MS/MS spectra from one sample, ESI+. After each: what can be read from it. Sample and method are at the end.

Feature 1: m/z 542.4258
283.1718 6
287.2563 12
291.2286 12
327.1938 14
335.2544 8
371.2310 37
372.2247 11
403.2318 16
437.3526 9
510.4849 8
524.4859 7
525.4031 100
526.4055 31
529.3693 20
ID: Tentative composition C27H60NO9+. This scan alone may not settle the call. Observed at 1519 s.

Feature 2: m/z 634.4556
121.0627 5
133.0836 5
291.2313 16 C19H31O2+
292.2341 4
309.1848 3
317.2478 2
335.2560 11 C21H35O3+
491.2831 19 C24H43O10+
492.2888 5
573.4007 2
617.4241 78 C33H61O10+
618.4302 31
619.4232 5
634.4513 100 C33H64NO10+ precursor
ID: [M+NH4]+ of C33H60O10; probably Nonoxynol-9, CCCCCCCCCc1ccc(OCCOCCOCCOCCOCCOCCOCCOCCOCCO)cc1 or a near isomer. Confidence 0.84. Observed at 1521 s.
Candidates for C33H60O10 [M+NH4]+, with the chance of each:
- Nonoxynol-9, CCCCCCCCCc1ccc(OCCOCCOCCOCCOCCOCCOCCOCCOCCO)cc1, p=0.47
- CCC(C)CCC(CC)c1ccc(OCCOCCOCCOCCOCCOCCOCCOCCOCCO)cc1, p=0.08
- CCC(C)CC(C)(CC)c1ccc(OCCOCCOCCOCCOCCOCCOCCOCCOCCO)cc1, p=0.07
- CCCCCCC(C)(C)c1ccc(OCCOCCOCCOCCOCCOCCOCCOCCOCCO)cc1, p=0.03
- other, p=0.35

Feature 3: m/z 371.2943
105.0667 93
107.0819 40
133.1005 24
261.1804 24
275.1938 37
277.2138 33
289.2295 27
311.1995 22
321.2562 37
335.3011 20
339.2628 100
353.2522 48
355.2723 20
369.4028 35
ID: Not annotated. Observed at 1524 s.

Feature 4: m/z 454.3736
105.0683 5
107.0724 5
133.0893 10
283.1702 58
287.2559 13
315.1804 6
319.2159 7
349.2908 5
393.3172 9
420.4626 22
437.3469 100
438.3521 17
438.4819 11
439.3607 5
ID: Tentative composition C23H52NO7+. This scan alone may not settle the call. Observed at 1531 s.

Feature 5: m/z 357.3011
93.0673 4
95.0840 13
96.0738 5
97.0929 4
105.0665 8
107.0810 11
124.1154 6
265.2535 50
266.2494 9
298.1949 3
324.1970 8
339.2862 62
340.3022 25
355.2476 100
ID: Ion C21H41O4+, likely [M+H]+ of C21H40O4; structure open. Much of the strong signal is not assigned to this ion. Observed at 1533 s.

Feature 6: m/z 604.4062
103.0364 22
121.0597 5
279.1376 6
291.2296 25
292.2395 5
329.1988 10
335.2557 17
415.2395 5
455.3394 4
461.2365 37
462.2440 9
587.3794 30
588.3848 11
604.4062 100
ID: Mass differences fit NH3 to 587.3794. Observed at 1534 s.

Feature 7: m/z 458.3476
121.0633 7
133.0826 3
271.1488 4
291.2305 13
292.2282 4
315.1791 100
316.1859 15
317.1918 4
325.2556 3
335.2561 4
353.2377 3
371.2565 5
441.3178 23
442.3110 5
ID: Mass differences fit NH3 to 441.3178. Observed at 1537 s.

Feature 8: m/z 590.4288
121.0631 9
133.0839 11
291.2313 33 C19H31O2+
292.2318 6
317.2472 4 C21H33O2+
335.2567 16
359.2090 4
447.2580 34 C22H39O9+
448.2577 8 C21H38NO9+
529.3715 4
573.4005 100 C31H57O9+
574.4019 37
575.4044 6
590.4257 59 C31H60NO9+ precursor
ID: Tentative composition C31H60NO9+. Confidence 0.57. Observed at 1538 s.
Candidates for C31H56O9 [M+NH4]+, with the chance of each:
- CCCCCCCCCc1ccc(OCCOCCOCCOCCOCCOCCOCCOCCO)cc1, p=0.13
- CCCCCCC(C)(C)c1ccc(OCCOCCOCCOCCOCCOCCOCCOCCO)cc1, p=0.07
- other, p=0.80

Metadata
Sample origin: Bacillus velezensis
Acquired on: micrOTOF-Q II
Preparation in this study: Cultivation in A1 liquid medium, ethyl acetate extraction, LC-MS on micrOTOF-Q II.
This injection: medium: A1 liquid medium; material: culture extract; extract: ethyl acetate
Study: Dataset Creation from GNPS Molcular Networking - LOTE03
Keywords: Marine, Bacteria
MassIVE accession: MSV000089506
